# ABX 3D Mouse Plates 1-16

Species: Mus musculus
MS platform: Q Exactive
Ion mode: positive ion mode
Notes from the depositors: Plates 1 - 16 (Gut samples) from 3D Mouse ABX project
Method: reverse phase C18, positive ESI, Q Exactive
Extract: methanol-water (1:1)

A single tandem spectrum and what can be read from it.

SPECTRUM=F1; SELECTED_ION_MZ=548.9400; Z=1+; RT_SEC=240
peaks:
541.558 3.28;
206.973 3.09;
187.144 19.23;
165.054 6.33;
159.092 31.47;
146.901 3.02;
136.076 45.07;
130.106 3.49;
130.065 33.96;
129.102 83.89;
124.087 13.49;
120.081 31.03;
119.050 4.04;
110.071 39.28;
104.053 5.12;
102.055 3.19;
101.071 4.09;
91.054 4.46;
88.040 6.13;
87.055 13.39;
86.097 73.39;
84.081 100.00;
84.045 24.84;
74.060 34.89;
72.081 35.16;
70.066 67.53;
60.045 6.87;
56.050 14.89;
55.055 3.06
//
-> Low-mass fragments fit 159.092 C10H11N2+, 136.076 C8H10NO+, 130.065 C9H8N+, 129.102 C6H13N2O+, 124.087 C6H10N3+, 120.081 C8H10N+, 110.071 C5H8N3+, 88.040 C3H6NO2+, 87.055 C3H7N2O+, 86.097 C5H12N+, 84.081 C5H10N+, 84.045 C4H6NO+, 74.060 C3H8NO+, 72.081 C4H10N+, 70.066 C4H8N+, 60.045 C2H6NO+, 56.050 C3H6N+.
